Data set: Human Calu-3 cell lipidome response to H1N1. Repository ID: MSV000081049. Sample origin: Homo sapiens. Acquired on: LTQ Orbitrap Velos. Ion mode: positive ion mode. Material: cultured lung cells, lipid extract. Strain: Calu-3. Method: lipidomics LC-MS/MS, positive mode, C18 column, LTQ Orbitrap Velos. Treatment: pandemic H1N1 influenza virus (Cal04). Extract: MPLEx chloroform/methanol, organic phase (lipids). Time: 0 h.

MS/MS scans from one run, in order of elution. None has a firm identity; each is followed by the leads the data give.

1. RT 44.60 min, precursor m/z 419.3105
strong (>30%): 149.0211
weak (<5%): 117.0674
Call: Tentative composition C18H35N12+. This scan alone may not settle the call. Some main peaks are unassigned, so the spectrum may be mixed.

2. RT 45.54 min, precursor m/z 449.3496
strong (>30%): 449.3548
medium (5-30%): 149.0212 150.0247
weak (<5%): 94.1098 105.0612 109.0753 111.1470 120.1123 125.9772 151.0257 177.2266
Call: By mass alone: 120.1123 C4H14N3O+, 109.0753 C6H9N2+.

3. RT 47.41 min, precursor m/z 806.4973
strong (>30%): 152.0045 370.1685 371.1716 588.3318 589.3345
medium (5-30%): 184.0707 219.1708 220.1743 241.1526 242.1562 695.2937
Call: Tentative composition C42H74NNaO10P+. This ion alone may not settle the call.

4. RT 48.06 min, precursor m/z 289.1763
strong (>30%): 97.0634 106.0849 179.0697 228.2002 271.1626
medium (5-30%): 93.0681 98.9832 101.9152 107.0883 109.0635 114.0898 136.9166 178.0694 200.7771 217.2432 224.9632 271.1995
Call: Tentative composition C13H25N2O5+. The call may need more than this one scan.

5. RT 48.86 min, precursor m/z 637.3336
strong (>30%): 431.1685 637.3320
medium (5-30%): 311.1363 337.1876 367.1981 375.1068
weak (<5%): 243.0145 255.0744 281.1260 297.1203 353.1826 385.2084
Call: Ranked ion formulas (unconfirmed): C32H49N2O11+ 0.08.

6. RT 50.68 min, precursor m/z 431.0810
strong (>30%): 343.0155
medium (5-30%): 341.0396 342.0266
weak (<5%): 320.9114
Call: Likely inorganic or metal-containing ion. This scan alone may not settle the call. Estimated probability 0.78.

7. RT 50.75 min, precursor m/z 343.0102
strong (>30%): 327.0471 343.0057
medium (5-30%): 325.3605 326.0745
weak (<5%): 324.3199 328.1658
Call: Likely inorganic or metal-containing ion. This scan alone may not settle the call. Estimated probability 0.65.

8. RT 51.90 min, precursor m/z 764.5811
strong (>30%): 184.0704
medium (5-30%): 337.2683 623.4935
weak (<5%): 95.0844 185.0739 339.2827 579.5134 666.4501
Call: Tentative composition C41H83NO9P+. This scan alone may not settle the call.

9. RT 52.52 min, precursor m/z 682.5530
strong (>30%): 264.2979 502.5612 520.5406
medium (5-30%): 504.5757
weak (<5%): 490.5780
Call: Likely inorganic or metal-containing ion. Estimated probability 0.65.

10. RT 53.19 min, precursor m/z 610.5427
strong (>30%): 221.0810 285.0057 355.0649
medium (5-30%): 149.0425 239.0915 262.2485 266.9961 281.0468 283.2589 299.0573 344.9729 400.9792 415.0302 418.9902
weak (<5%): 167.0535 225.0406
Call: Likely siloxane background ion. Estimated probability 0.95.

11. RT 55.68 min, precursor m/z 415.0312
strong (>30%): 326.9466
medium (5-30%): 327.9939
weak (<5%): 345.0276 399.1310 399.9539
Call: Likely inorganic or metal-containing ion. This scan alone may not settle the call. Estimated probability 0.78.

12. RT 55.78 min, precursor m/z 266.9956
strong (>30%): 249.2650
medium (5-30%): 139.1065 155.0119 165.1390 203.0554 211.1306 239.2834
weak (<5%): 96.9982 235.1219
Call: Likely inorganic or metal-containing ion. This scan alone may not settle the call. Estimated probability 0.78.

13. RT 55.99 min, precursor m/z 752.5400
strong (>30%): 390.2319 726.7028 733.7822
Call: Tentative composition C43H77NO7P+. The selected precursor is its M+2 isotope peak.

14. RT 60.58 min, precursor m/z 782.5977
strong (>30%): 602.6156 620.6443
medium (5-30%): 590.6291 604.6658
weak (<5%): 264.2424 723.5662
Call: Tentative composition C45H83NO7P+. The selected precursor is its M+2 isotope peak.

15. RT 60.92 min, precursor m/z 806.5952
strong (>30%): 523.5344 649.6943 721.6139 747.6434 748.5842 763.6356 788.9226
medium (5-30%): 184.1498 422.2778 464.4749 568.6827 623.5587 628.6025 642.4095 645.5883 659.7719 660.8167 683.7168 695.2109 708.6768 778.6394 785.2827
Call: Tentative composition C47H83NO7P+. The selected precursor is its M+2 isotope peak.
